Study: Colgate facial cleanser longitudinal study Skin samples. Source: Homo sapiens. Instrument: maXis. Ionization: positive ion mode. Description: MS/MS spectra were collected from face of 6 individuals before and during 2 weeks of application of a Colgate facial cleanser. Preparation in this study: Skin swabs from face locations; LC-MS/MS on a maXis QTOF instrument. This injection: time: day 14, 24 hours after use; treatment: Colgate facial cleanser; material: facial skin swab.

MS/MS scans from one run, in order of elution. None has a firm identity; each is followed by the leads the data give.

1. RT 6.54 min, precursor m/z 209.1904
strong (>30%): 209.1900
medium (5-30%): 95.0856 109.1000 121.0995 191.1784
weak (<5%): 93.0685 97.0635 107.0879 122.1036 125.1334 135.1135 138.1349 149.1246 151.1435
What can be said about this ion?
Likely formula C14H26O2 ([M+H-H2O]+, ion C14H25O+). A better scan would help confirm this. Confidence 0.78.
Assigned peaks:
  209.1900 C14H25O+ precursor
  191.1784 C14H23+ loss of H2O
  125.1334 C9H17+ loss of C5H8O
  109.1000 C8H13+ loss of C6H12O
  97.0635 C6H9O+ loss of C8H16
  95.0856 C7H11+ loss of C7H14O
  93.0685 C7H9+ loss of C7H16O

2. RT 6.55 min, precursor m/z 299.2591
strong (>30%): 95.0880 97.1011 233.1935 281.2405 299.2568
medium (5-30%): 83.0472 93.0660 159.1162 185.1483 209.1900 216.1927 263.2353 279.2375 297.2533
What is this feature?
Ion formula probably C18H35O3+. Much of the strong signal is not assigned to this ion.

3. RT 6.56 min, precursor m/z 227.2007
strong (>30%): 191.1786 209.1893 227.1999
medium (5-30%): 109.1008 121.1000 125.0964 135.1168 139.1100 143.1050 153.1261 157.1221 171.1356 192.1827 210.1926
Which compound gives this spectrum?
Tentatively delta-Tetradecalactone, CCCCCCCCCC1CCCC(=O)O1 or a related isomer (C14H26O2, [M+H]+). Likely class: Lactones. Confidence 0.51.
Assigned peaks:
  227.1999 C14H27O2+ precursor
  209.1893 C14H25O+ loss of H2O
  191.1786 C14H23+ loss of 2 H2O
  157.1221 C9H17O2+ loss of C5H10
  153.1261 C10H17O+ loss of C4H10O
  125.0964 C8H13O+ loss of C6H14O
  121.1000 C9H13+ loss of C5H14O2
  109.1008 C8H13+ loss of C6H14O2
Possible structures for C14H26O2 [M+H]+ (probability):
  delta-Tetradecalactone, CCCCCCCCCC1CCCC(=O)O1 (36%)
  gamma-Tetradecalactone, CCCCCCCCCCC1CCC(=O)O1 (7%)
  8-heptyloxocan-2-one, CCCCCCCC1CCCCCC(=O)O1 (4%)
  none of these (53%)

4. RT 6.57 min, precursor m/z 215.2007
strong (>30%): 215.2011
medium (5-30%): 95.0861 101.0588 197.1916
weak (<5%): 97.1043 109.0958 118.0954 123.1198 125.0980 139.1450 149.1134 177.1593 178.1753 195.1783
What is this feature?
Likely formula C13H26O2 ([M+H]+, ion C13H27O2+).

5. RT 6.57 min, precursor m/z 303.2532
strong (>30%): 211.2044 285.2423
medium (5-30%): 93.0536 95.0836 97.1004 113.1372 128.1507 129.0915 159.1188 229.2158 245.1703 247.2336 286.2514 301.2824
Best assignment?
Tentatively the lipid MG 14:0 (C17H34O4, [M+H]+). Confidence 0.53.
Assigned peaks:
  285.2423 C17H33O3+ loss of H2O
  229.2158 C14H29O2+ loss of C3H6O2
  211.2044 C14H27O+ loss of C3H8O3
  129.0915 C7H13O2+ loss of C10H22O2
  97.1004 C7H13+
  93.0536 C3H9O3+

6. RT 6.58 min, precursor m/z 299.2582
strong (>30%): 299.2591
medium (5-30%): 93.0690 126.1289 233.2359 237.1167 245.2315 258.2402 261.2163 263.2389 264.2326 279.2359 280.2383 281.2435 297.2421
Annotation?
Composition C18H35O3+; not identified further.

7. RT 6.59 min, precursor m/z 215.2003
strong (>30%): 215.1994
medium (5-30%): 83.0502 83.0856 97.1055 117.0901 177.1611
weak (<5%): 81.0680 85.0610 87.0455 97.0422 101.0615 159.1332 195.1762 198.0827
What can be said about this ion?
Likely formula C13H26O2 ([M+H]+, ion C13H27O2+).

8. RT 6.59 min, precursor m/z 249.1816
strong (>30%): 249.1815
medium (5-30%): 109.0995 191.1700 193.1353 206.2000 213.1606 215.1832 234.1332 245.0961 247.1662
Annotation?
Composition C14H26NaO2+; not identified further. This ion alone may not settle the call.

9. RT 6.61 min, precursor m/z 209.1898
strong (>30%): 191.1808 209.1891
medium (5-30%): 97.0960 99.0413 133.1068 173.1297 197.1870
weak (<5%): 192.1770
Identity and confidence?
Composition C14H25O+; not identified further. A better scan would help confirm this.

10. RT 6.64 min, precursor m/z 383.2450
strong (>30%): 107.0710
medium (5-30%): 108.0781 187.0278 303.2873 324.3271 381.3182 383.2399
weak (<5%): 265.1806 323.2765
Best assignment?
Tentatively 2-(2-tetradecoxyethoxy)ethyl hydrogen sulfate, CCCCCCCCCCCCCCOCCOCCOS(=O)(=O)O or a related isomer (C18H38O6S, [M+H]+). Likely class: Organic sulfuric acids and derivatives. Confidence 0.63.
Assigned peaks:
  303.2873 C18H39O3+ loss of SO3
  187.0278 C4H11O6S+ loss of C14H28
  107.0710 C4H11O3+
Possible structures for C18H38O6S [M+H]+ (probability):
  2-(2-tetradecoxyethoxy)ethyl hydrogen sulfate, CCCCCCCCCCCCCCOCCOCCOS(=O)(=O)O (63%)
  none of these (37%)

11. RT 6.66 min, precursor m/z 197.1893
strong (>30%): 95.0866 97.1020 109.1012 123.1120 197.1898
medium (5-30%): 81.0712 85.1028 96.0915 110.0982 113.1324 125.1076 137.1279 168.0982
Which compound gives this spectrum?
Composition C13H25O+; not identified further. A better scan would help confirm this. Confidence 0.98.
Assigned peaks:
  197.1898 C13H25O+ precursor
  113.1324 C8H17+ loss of C5H8O
  109.1012 C8H13+ loss of C5H12O
  97.1020 C7H13+ loss of C6H12O
  95.0866 C7H11+ loss of C6H14O

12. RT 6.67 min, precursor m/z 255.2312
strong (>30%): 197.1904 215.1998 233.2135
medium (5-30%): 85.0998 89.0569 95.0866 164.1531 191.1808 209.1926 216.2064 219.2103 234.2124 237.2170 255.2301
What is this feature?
Likely formula C16H30O2 ([M+H]+, ion C16H31O2+). A better scan would help confirm this. Confidence 0.83.
Assigned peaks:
  255.2301 C16H31O2+ precursor
  219.2103 C16H27+ loss of 2 H2O
  215.1998 C13H27O2+ loss of C3H4
  197.1904 C13H25O+ loss of C3H6O
  95.0866 C7H11+ loss of C9H20O2
  85.0998 C6H13+ loss of C10H18O2

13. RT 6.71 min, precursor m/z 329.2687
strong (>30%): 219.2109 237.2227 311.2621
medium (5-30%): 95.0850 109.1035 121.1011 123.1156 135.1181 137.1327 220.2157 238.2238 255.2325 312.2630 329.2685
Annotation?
Likely the lipid MG 16:1 (C19H36O4, [M+H]+). Confidence 0.77.
Assigned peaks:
  329.2685 C19H37O4+ precursor
  255.2325 C16H31O2+ loss of C3H6O2
  237.2227 C16H29O+ loss of C3H8O3
  219.2109 C16H27+ loss of C3H10O4
  137.1327 C10H17+ loss of C9H20O4
  123.1156 C9H15+
  121.1011 C9H13+
  95.0850 C7H11+

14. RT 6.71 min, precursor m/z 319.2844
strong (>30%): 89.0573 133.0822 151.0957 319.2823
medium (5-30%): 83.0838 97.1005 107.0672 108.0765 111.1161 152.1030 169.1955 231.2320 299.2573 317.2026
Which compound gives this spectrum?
Composition C18H39O4+; not identified further. A better scan would help confirm this.

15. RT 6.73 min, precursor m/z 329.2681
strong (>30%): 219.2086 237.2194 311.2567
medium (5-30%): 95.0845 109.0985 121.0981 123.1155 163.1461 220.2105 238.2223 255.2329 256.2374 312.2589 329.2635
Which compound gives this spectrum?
Likely the lipid MG 16:1 (C19H36O4, [M+H]+). Confidence 0.76.
Assigned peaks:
  311.2567 C19H35O3+ loss of H2O
  255.2329 C16H31O2+ loss of C3H6O2
  237.2194 C16H29O+ loss of C3H8O3
  219.2086 C16H27+ loss of C3H10O4
  123.1155 C9H15+
  95.0845 C7H11+

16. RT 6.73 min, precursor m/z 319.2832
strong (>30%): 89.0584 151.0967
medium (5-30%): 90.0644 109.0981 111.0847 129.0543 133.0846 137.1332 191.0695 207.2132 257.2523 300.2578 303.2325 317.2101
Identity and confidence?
Ranked ion formulas (unconfirmed): C18H39O4+ (score 0.54, explains 41%). If right, neutral C18H38O4, [M+H]+. Under C18H39O4+: fragments: 151.0967 C6H15O4+, 137.1332 C10H17+.

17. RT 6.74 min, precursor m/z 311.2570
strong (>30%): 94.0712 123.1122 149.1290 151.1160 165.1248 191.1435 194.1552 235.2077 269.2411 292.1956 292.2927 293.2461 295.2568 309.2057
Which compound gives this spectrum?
Mass differences fit H2O to 293.2461.

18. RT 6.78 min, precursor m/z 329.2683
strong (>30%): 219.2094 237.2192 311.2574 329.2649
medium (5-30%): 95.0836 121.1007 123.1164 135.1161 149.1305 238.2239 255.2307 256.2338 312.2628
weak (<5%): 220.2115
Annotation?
Likely the lipid MG 16:1 (C19H36O4, [M+H]+). Confidence 0.77.
Assigned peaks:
  329.2649 C19H37O4+ precursor
  311.2574 C19H35O3+ loss of H2O
  255.2307 C16H31O2+ loss of C3H6O2
  237.2192 C16H29O+ loss of C3H8O3
  219.2094 C16H27+ loss of C3H10O4
  135.1161 C10H15+ loss of C9H22O4
  123.1164 C9H15+
  121.1007 C9H13+

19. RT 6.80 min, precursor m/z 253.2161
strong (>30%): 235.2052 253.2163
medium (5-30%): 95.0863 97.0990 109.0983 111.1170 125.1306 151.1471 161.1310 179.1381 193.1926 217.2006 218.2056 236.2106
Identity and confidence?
Composition C16H29O2+; not identified further. A better scan would help confirm this.

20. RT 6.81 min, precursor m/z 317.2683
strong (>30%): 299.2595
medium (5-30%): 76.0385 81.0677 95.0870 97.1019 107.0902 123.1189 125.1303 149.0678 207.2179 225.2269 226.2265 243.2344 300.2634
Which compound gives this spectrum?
Composition C18H37O4+; not identified further. A better scan would help confirm this.

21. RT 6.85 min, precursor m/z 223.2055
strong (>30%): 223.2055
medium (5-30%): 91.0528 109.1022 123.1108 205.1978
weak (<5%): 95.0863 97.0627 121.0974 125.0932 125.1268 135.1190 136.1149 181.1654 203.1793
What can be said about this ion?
Likely formula C15H26O ([M+H]+, ion C15H27O+).

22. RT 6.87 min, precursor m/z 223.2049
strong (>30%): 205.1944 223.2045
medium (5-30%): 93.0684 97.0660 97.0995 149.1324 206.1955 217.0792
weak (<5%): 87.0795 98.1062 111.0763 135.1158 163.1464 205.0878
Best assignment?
Likely formula C15H26O ([M+H]+, ion C15H27O+). Confidence 0.89.
Assigned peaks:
  223.2045 C15H27O+ precursor
  205.1944 C15H25+ loss of H2O
  149.1324 C11H17+ loss of C4H10O
  135.1158 C10H15+ loss of C5H12O
  97.0660 C6H9O+ loss of C9H18
  93.0684 C7H9+ loss of C8H18O
  87.0795 C5H11O+ loss of C10H16
Possible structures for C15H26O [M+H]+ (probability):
  Guaiol(-), CC1CCC(C(C)(C)O)CC2=C1CCC2C (17%)
  4,10,12,12-tetramethyl-11-oxatricyclo[5.3.2.01,5]dodecane, CC1CCC23OC(C)(C)C(CCC2C)CC13 (8%)
  Patchoulol, CC1CCC2(O)C(C)(C)C3CCC2(C)C1C3 (6%)
  none of these (69%)

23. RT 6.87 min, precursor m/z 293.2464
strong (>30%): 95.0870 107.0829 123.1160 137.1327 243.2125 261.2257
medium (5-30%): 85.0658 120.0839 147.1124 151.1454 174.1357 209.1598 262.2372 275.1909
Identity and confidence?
Low-mass fragments fit 137.1327 C10H17+, 85.0658 C5H9O+.

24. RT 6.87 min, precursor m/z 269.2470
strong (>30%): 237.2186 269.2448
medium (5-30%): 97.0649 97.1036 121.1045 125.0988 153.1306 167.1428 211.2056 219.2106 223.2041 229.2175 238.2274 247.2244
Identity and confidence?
Composition C17H33O2+; not identified further.

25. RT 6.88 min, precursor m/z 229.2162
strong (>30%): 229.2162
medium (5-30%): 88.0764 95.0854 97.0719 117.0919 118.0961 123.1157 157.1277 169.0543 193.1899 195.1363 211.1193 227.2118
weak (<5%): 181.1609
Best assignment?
Composition C14H29O2+; not identified further. A better scan would help confirm this.

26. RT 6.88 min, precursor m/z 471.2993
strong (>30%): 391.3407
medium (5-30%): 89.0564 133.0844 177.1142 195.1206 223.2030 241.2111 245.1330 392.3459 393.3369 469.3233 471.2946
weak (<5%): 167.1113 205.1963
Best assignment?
Tentatively CCCCCCCCCCCCCCOCCOCCOCCOCCOS(=O)(=O)O or a related isomer (C22H46O8S, [M+H]+). Likely class: Organic sulfuric acids and derivatives. A better scan would help confirm this. Confidence 0.65.
Assigned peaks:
  471.2946 C22H47O8S+ precursor
  391.3407 C22H47O5+ loss of SO3
  205.1963 C15H25+
  195.1206 C12H19S+
  133.0844 C6H13O3+
Possible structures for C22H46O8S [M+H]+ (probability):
  CCCCCCCCCCCCCCOCCOCCOCCOCCOS(=O)(=O)O (65%)
  none of these (35%)

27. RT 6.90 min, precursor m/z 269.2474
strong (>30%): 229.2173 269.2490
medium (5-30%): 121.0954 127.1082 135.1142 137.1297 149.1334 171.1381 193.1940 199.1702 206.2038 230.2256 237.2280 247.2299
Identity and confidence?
Ion formula probably C17H33O2+.

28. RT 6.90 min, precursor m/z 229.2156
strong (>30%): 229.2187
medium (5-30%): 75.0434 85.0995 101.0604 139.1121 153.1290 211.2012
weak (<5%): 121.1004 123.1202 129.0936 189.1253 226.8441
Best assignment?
Low-mass fragments fit 101.0604 C5H9O2+, 75.0434 C3H7O2+.

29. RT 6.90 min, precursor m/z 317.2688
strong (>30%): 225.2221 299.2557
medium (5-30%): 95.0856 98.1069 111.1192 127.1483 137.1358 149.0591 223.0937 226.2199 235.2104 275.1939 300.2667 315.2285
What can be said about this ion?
Tentatively the lipid MG 15:0 (C18H36O4, [M+H]+). A better scan would help confirm this. Confidence 0.54.
Assigned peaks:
  299.2557 C18H35O3+ loss of H2O
  225.2221 C15H29O+ loss of C3H8O3
  127.1483 C9H19+ loss of C9H18O4
  95.0856 C7H11+
